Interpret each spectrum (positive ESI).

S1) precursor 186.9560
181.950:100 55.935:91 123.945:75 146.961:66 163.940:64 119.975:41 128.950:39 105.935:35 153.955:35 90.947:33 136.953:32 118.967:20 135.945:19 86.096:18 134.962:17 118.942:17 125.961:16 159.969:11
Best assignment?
Likely inorganic or metal-containing ion. Observed at 2.7 min.

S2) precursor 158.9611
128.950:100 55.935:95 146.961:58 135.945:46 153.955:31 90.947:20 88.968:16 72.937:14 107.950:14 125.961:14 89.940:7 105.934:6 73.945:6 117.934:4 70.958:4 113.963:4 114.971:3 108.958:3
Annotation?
Likely inorganic or metal-containing ion. Observed at 2.7 min.

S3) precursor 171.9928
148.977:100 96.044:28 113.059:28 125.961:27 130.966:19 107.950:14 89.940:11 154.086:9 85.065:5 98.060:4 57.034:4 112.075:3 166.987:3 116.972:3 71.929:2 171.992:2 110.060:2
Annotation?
Likely inorganic or metal-containing ion. Observed at 2.8 min.

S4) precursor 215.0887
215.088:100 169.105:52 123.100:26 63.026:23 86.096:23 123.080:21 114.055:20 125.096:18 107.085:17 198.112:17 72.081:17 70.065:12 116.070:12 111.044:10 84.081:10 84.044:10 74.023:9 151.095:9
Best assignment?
Low-mass fragments fit 84.081 C5H10N+, 84.044 C4H6NO+, 72.081 C4H10N+, 70.065 C4H8N+. Possible markers: 84.081 (lysine or pipecolate immonium), 84.044 (glutamate or glutamine fragment), 70.065 (proline immonium). Observed at 2.8 min.

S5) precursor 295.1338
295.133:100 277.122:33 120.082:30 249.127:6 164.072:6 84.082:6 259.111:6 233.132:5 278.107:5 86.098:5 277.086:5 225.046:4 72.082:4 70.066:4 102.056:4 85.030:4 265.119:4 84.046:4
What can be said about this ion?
Neutral losses: NH3 to 278.107, H2O to 277.122. Observed at 2.8 min.

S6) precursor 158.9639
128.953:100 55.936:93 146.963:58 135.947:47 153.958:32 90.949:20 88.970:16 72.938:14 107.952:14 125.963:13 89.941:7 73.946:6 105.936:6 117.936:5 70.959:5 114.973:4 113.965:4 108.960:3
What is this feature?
Likely inorganic or metal-containing ion. Observed at 2.8 min.

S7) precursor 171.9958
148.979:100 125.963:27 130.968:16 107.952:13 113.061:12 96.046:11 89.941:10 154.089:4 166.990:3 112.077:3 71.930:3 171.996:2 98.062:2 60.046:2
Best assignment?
Probably not a sample metabolite as such: calcium adduct ion, CaC6H9OCl+. Observed at 2.9 min.

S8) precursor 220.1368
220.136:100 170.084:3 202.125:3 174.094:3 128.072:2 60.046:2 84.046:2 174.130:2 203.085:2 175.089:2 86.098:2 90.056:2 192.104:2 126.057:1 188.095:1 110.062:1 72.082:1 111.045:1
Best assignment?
Neutral losses: H2O to 202.125, CH2O2 to 174.130. Observed at 2.9 min.

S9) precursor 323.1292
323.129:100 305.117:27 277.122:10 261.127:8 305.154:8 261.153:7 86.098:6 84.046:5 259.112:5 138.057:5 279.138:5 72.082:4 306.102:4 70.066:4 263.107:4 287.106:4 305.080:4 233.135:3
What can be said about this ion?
Neutral losses: NH3 to 306.102, CO2 to 279.138, CH2O2 + H2O to 259.112. Observed at 2.9 min.

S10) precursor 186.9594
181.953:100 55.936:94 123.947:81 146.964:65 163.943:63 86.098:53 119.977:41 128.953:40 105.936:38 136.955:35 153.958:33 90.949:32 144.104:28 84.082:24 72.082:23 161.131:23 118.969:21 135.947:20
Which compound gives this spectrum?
Likely inorganic or metal-containing ion. Observed at 2.9 min.

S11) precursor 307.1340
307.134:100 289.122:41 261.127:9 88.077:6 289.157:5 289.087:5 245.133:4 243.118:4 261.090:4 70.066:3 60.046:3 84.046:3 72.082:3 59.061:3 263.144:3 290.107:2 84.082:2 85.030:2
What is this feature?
Probably not a sample metabolite as such: calcium adduct ion, CaC17H24ONa+. Observed at 2.9 min.

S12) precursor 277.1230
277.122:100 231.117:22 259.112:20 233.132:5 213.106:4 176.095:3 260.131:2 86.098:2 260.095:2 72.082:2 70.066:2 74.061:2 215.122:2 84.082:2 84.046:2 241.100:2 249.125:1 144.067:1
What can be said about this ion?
Neutral losses: H2O to 259.112, CO2 to 233.132, CH2O2 to 231.117, CH2O2 + H2O to 213.106. Observed at 2.9 min.

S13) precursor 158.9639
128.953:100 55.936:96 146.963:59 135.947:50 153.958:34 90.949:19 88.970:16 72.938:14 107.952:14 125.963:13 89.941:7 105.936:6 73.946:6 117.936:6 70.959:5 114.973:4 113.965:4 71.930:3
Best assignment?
Likely inorganic or metal-containing ion. Observed at 2.9 min.

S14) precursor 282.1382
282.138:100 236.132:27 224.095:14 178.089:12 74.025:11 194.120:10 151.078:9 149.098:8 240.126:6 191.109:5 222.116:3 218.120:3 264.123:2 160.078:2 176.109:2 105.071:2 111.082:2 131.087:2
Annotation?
Neutral losses: C2H2O to 240.126, CH2O2 to 236.132, C2H4O2 to 222.116. Observed at 3.0 min.

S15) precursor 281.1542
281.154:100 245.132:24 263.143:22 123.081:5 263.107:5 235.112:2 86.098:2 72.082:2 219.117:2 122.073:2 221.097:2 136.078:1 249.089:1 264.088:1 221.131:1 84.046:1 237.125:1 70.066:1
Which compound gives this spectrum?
Neutral losses: H2O to 263.143, 2 H2O to 245.132, C2H6O to 235.112. Observed at 3.0 min.

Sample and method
Source given for the study: environmental samples
Study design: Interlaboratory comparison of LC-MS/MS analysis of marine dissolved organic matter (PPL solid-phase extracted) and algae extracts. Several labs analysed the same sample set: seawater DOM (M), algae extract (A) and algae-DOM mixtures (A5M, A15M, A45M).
Method: laboratory 16
Material: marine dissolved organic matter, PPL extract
Extract: PPL solid-phase extraction
Project: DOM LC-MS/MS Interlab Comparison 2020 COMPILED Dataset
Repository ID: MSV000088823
